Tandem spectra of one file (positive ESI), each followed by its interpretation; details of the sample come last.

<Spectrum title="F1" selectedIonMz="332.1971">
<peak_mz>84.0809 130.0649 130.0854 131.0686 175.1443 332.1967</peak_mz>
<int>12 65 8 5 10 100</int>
<annotation>"C5H10N+" "C9H8N+" "C6H12NO2+" "" "C8H19N2O2+" "C18H26N3O3+ (precursor)"</annotation>
</Spectrum>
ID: C18H26N3O3+; most likely C18H25N3O3 as [M+H]+. No structure assigned. Estimated probability 0.90. RT 2.7 min.
Structure candidates for C18H25N3O3 [M+H]+, most likely first: CN(C)CCCCC(NC(=O)Cc1c[nH]c2ccccc12)C(=O)O (in silico): 0.20; none of these: 0.80

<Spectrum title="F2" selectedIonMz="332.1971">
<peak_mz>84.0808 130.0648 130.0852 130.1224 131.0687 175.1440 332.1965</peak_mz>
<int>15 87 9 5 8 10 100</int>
<annotation>"C5H10N+" "C9H8N+" "C6H12NO2+" "C7H16NO+" "" "C8H19N2O2+" "C18H26N3O3+ (precursor)"</annotation>
</Spectrum>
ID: C18H26N3O3+; most likely C18H25N3O3 as [M+H]+. No structure assigned. Estimated probability 0.90. RT 3.2 min.
Structure candidates for C18H25N3O3 [M+H]+, most likely first: CN(C)CCCCC(NC(=O)Cc1c[nH]c2ccccc12)C(=O)O (in silico): 0.20; none of these: 0.80

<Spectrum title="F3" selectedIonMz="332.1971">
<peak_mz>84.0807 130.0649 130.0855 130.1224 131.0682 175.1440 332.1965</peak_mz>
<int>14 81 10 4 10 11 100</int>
<annotation>"C5H10N+" "C9H8N+" "C6H12NO2+" "C7H16NO+" "" "C8H19N2O2+" "C18H26N3O3+ (precursor)"</annotation>
</Spectrum>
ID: C18H26N3O3+; most likely C18H25N3O3 as [M+H]+. No structure assigned. Estimated probability 0.90. RT 3.2 min.
Structure candidates for C18H25N3O3 [M+H]+, most likely first: CN(C)CCCCC(NC(=O)Cc1c[nH]c2ccccc12)C(=O)O (in silico): 0.20; none of these: 0.80

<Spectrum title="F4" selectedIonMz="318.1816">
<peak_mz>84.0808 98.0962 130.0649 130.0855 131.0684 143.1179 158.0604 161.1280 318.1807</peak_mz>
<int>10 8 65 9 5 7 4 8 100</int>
<annotation>"C5H10N+" "C6H12N+" "C9H8N+" "C6H12NO2+" "" "C7H15N2O+" "C10H8NO+" "C7H17N2O2+" "C17H24N3O3+ (precursor)"</annotation>
</Spectrum>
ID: C17H24N3O3+; most likely C17H23N3O3 as [M+H]+. No structure assigned. Likely class: Carboxylic acids and derivatives. Estimated probability 0.88. RT 3.2 min.
Structure candidates for C17H23N3O3 [M+H]+, most likely first: CNCCCCC(NC(=O)Cc1c[nH]c2ccccc12)C(=O)O (in silico): 0.12; none of these: 0.88

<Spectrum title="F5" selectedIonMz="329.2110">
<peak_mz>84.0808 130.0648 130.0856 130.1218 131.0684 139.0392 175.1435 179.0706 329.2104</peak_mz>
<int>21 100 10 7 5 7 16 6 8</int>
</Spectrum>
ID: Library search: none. Formula: undetermined. Small ions: 139.0392 C7H7O3+, 84.0808 C5H10N+. Often a marker: 84.0808 (lysine or pipecolate immonium); isomers are possible. RT 3.4 min.

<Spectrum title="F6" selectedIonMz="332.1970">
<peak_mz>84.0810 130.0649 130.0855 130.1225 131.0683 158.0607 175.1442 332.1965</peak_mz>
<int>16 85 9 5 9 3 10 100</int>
<annotation>"C5H10N+" "C9H8N+" "C6H12NO2+" "C7H16NO+" "" "" "C8H19N2O2+" "C18H26N3O3+ (precursor)"</annotation>
</Spectrum>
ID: C18H26N3O3+; most likely C18H25N3O3 as [M+H]+. No structure assigned. Estimated probability 0.90. RT 3.7 min.
Structure candidates for C18H25N3O3 [M+H]+, most likely first: CN(C)CCCCC(NC(=O)Cc1c[nH]c2ccccc12)C(=O)O (in silico): 0.20; none of these: 0.80

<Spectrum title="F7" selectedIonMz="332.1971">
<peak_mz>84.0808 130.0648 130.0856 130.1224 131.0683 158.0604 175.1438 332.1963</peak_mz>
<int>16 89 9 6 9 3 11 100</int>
<annotation>"C5H10N+" "C9H8N+" "C6H12NO2+" "C7H16NO+" "" "" "C8H19N2O2+" "C18H26N3O3+ (precursor)"</annotation>
</Spectrum>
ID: C18H26N3O3+; most likely C18H25N3O3 as [M+H]+. No structure assigned. Estimated probability 0.90. RT 3.7 min.
Structure candidates for C18H25N3O3 [M+H]+, most likely first: CN(C)CCCCC(NC(=O)Cc1c[nH]c2ccccc12)C(=O)O (in silico): 0.20; none of these: 0.80

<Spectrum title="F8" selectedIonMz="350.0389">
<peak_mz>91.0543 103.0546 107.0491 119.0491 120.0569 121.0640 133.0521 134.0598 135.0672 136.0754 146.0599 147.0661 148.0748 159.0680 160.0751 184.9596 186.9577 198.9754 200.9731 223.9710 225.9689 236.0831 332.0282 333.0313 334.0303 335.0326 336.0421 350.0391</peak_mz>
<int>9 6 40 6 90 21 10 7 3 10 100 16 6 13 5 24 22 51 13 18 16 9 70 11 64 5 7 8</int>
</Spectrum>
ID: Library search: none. Formula: undetermined. Losses from the precursor: H2O to 332.0282. Small ions: 136.0754 C8H10NO+, 107.0491 C7H7O+, 103.0546 C8H7+, 91.0543 C7H7+. RT 4.4 min.

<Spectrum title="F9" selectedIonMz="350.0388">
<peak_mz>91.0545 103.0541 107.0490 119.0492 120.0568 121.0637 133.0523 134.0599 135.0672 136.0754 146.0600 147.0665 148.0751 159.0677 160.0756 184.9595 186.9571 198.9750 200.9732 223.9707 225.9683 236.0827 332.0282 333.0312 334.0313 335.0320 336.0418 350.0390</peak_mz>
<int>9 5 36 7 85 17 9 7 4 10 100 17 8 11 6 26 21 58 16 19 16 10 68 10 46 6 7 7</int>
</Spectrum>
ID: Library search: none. Formula: undetermined. Losses from the precursor: H2O to 332.0282. Small ions: 136.0754 C8H10NO+, 107.0490 C7H7O+, 103.0541 C8H7+, 91.0545 C7H7+. RT 4.4 min.

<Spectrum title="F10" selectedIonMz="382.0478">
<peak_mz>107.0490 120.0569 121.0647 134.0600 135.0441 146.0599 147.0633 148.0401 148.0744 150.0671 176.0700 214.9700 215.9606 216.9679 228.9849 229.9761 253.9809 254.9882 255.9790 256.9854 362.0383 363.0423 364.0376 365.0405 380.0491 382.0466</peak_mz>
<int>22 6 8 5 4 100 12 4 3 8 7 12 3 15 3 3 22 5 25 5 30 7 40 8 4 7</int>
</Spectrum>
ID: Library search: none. Formula: undetermined. Losses from the precursor: H2O to 364.0376. Small ions: 121.0647 C8H9O+, 107.0490 C7H7O+. RT 4.6 min.

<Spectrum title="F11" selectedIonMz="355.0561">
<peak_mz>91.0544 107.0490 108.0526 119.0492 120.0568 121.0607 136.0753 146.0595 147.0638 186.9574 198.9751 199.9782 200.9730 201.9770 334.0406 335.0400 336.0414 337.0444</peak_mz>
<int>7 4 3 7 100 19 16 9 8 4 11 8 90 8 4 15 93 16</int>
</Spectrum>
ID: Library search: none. Formula: undetermined. Small ions: 136.0753 C8H10NO+, 91.0544 C7H7+. Often a marker: 136.0753 (tyrosine immonium); isomers are possible. RT 4.7 min.

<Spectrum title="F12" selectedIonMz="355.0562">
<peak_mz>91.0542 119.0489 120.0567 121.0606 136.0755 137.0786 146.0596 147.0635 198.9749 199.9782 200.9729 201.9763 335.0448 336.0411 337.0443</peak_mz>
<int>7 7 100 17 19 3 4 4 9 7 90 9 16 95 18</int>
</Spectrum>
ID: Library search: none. Formula: undetermined. Small ions: 136.0755 C8H10NO+, 91.0542 C7H7+. Often a marker: 136.0755 (tyrosine immonium); isomers are possible. RT 4.7 min.

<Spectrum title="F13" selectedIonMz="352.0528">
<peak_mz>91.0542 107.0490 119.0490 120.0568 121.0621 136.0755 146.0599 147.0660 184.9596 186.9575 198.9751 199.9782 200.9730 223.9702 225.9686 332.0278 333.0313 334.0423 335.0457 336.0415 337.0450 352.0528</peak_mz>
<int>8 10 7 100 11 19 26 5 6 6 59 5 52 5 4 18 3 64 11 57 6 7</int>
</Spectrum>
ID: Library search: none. Formula: undetermined. Losses from the precursor: H2O to 334.0423. Small ions: 136.0755 C8H10NO+, 107.0490 C7H7O+, 91.0542 C7H7+. Often a marker: 136.0755 (tyrosine immonium); isomers are possible. RT 4.7 min.

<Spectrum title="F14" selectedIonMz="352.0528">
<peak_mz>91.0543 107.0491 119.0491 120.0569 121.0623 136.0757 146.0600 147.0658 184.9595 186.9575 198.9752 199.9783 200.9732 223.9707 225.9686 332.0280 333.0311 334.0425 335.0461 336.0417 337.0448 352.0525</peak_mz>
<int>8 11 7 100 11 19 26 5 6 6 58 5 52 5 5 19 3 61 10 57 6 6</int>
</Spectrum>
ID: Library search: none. Formula: undetermined. Losses from the precursor: H2O to 334.0425. Small ions: 136.0757 C8H10NO+, 107.0491 C7H7O+, 91.0543 C7H7+. Often a marker: 136.0757 (tyrosine immonium); isomers are possible. RT 4.8 min.

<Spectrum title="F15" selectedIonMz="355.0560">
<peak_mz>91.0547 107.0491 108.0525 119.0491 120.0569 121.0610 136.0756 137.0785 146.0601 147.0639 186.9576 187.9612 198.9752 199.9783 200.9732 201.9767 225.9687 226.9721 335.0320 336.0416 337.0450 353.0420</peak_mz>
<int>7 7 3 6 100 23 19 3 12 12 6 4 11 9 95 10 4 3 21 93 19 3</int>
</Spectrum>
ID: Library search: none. Formula: undetermined. Small ions: 136.0756 C8H10NO+, 107.0491 C7H7O+, 91.0547 C7H7+. Often a marker: 136.0756 (tyrosine immonium); isomers are possible. RT 4.8 min.

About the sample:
Organism: Dendrilla (sponge)
Preparation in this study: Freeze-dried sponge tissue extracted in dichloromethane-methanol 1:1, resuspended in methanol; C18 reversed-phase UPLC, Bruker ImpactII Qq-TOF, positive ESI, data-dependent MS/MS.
Sample: extract: dichloromethane-methanol (1:1); setting: Solomon Islands; method: C18 reversed phase, positive ESI, Bruker ImpactII Qq-TOF; material: frozen sponge tissue
Dataset: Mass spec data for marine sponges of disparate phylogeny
Keywords: Marine sponge, Natural products
Repository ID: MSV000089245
